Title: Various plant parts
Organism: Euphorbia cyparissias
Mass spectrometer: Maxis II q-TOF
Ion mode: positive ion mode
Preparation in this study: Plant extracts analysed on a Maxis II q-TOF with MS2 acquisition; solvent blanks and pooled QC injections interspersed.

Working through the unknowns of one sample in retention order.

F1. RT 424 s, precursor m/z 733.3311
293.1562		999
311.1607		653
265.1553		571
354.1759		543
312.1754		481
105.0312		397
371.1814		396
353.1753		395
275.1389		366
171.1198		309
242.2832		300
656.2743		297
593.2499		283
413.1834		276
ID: No annotation.

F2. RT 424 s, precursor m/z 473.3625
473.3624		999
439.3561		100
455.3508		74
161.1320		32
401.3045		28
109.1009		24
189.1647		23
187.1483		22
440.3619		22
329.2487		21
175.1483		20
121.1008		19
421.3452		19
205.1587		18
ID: Mass differences fit H2O to 455.3508. Composition C30H49O4+; not identified further. Likely class: Prenol lipids. This scan alone may not settle the call. (p = 0.95)

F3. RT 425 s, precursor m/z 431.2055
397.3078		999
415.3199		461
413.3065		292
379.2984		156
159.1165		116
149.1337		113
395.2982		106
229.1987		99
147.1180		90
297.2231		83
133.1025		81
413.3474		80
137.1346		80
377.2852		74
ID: Tentative composition C24H31O7+. This scan alone may not settle the call. Some main peaks are unassigned, so the spectrum may be mixed.

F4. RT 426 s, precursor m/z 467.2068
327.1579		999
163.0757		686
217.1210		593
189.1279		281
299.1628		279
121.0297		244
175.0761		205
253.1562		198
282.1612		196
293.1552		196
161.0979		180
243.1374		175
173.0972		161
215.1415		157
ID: Formula candidates: C27H31O7+ (score 0.44, explains 92%).

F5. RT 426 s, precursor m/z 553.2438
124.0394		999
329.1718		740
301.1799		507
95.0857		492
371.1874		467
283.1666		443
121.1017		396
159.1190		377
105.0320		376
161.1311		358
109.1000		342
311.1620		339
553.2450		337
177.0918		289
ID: Tentative composition C31H37O9+. This ion alone may not settle the call. (p = 0.63)

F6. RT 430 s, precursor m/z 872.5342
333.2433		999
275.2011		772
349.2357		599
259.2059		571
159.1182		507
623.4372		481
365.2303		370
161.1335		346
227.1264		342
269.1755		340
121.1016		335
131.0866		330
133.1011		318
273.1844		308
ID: Tentative composition C45H78NO15+. This scan alone may not settle the call. (p = 0.75)

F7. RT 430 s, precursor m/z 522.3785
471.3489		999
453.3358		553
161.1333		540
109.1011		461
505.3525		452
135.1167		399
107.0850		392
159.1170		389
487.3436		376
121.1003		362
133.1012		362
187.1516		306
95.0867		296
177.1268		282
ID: Mass differences fit NH3 to 505.3525, H2O + NH3 to 487.3436. C30H52NO6+; most likely C30H48O6 as [M+NH4]+. No structure assigned. (p = 0.96)

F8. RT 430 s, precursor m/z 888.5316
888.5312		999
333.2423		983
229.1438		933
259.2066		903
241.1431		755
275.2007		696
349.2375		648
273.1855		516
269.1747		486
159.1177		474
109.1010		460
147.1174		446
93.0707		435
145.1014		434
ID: Low-mass fragments fit 93.0707 C7H9+.

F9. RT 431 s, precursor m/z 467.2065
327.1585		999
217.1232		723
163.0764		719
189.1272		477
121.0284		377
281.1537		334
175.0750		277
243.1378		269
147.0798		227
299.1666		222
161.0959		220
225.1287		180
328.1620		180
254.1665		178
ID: Formula candidates: C27H31O7+ (score 0.32, explains 96%).

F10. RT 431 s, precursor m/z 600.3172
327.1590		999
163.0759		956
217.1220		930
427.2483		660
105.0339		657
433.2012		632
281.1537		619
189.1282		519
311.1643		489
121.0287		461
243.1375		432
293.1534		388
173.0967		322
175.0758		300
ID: C33H46NO9+; most likely C33H42O9 as [M+NH4]+. No structure assigned. This scan alone may not settle the call. (p = 0.81)

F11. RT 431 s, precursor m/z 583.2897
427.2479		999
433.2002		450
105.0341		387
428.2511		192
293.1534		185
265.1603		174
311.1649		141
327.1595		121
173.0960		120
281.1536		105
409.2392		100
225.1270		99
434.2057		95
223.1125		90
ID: Formula candidates: C33H43O9+ (score 0.30, explains 97%).

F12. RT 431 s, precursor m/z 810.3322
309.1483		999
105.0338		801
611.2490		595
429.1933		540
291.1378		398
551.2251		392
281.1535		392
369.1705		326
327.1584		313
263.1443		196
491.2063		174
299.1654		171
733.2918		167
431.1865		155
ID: C42H52NO15+; most likely C42H48O15 as [M+NH4]+. No structure assigned. This scan alone may not settle the call. (p = 0.81)

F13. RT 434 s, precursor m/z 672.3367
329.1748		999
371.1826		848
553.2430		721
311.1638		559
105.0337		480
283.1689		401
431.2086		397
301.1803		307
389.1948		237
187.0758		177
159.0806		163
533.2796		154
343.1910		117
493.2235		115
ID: Formula candidates: C36H50NO11+ (score 0.15, explains 97%).

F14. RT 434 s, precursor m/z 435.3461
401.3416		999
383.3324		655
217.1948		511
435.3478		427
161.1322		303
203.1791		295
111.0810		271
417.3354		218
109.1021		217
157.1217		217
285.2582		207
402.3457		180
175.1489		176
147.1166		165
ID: Mass differences fit H2O to 417.3354. Composition C27H47O4+; not identified further. (p = 1.00)

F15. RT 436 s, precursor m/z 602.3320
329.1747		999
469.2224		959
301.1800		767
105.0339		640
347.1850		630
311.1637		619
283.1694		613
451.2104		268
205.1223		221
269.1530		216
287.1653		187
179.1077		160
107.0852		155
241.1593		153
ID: Tentatively C=C1CC2(O)C(=O)C(C)(C)CC2C(C)(O)C(=O)C2(O)CC(C)C(OC(=O)c3ccccc3)C2C1OC(=O)C(C)C(C)C or a related isomer (C33H44O9, [M+NH4]+). (p = 0.50).
Chance of each structure for C33H44O9 [M+NH4]+: C=C1CC2(O)C(=O)C(C)(C)CC2C(C)(O)C(=O)C2(O)CC(C)C(OC(=O)c3ccccc3)C2C1OC(=O)C(C)C(C)C: 0.16; none of these: 0.84

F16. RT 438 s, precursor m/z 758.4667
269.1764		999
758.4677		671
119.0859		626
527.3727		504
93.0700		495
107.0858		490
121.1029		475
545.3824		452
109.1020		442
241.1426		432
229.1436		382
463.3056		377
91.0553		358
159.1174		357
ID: Tentative composition C39H68NO13+. This scan alone may not settle the call. (p = 0.58)

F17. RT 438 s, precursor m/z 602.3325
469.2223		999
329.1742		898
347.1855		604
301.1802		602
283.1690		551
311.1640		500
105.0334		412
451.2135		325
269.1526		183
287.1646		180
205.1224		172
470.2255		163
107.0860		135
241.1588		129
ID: Tentatively C=C1CC2(O)C(=O)C(C)(C)CC2C(C)(O)C(=O)C2(O)CC(C)C(OC(=O)c3ccccc3)C2C1OC(=O)C(C)C(C)C or a related isomer (C33H44O9, [M+NH4]+). (p = 0.50).
Chance of each structure for C33H44O9 [M+NH4]+: C=C1CC2(O)C(=O)C(C)(C)CC2C(C)(O)C(=O)C2(O)CC(C)C(OC(=O)c3ccccc3)C2C1OC(=O)C(C)C(C)C: 0.16; none of these: 0.84

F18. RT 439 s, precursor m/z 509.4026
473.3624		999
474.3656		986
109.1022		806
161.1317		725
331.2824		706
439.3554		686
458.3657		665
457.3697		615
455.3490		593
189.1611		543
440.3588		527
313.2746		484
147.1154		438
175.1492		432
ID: Mass differences fit H2O + NH3 to 474.3656. Tentative composition C30H54NO5+. What was isolated is the M+1 isotope of that ion. (p = 0.51)

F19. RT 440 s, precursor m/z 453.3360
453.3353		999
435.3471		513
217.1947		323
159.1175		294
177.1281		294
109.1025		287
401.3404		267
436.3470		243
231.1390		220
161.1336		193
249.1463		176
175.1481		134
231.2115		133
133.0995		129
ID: Composition C30H45O3+; not identified further. (p = 0.97)

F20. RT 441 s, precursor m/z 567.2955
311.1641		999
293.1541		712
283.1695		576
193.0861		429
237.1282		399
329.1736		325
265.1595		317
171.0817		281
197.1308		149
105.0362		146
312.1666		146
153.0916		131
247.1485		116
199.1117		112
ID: C33H43O8+; most likely C33H42O8 as [M+H]+. No structure assigned. (p = 0.80)

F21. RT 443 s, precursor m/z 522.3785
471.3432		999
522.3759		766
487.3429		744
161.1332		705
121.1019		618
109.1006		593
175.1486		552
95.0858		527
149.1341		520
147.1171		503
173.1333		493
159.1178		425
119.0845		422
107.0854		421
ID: Mass differences fit H2O + NH3 to 487.3429. Tentative composition C30H52NO6+. (p = 0.79)

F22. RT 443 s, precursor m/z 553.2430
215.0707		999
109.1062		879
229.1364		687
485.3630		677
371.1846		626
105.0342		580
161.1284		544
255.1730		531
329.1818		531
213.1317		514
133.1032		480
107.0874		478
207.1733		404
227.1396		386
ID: Mass differences fit C12H20O10 to 229.1364.

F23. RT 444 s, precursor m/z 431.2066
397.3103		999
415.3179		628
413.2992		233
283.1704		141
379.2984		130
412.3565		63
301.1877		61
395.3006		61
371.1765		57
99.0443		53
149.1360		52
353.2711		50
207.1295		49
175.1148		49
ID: Tentative composition C24H31O7+. This scan alone may not settle the call. Some main peaks are unassigned, so the spectrum may be mixed.

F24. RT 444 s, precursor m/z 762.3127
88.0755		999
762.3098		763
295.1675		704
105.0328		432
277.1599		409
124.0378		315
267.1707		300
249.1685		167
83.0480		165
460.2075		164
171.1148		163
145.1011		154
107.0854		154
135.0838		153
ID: C41H48NO13+; most likely C41H47NO13 as [M+H]+. No structure assigned. This scan alone may not settle the call. (p = 0.84)

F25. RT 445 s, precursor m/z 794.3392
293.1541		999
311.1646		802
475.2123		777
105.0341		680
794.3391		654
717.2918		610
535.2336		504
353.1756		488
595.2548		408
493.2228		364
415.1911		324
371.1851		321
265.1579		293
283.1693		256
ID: Tentatively Trigoheterin B, C=C(C)C1(OC(C)=O)C(OC(=O)c2ccccc2)C(C)C2(O)C(C(OC(C)=O)C3(C)OC4(C(OC(=O)c5ccccc5)C(C)CC24)C3OC(C)=O)C1OC(C)=O or a related isomer (C42H48O14, [M+NH4]+). (p = 0.50)

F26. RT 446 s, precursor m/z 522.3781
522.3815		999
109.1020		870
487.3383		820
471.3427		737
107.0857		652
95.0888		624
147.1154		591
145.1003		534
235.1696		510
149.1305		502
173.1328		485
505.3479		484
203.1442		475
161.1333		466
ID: Mass differences fit NH3 to 505.3479, H2O + NH3 to 487.3383. Tentative composition C30H52NO6+. (p = 0.85)

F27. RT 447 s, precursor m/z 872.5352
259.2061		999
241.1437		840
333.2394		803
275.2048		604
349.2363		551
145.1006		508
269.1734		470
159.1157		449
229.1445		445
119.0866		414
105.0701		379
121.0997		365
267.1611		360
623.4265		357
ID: No annotation.

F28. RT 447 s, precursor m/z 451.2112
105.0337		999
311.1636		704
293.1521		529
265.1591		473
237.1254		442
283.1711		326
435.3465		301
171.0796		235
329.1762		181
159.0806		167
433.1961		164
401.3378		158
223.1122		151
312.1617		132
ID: Tentative composition C27H31O6+. (p = 0.64)

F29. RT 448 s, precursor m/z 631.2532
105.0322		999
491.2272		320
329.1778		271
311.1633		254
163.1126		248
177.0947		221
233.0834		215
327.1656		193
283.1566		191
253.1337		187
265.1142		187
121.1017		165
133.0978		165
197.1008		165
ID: No annotation.
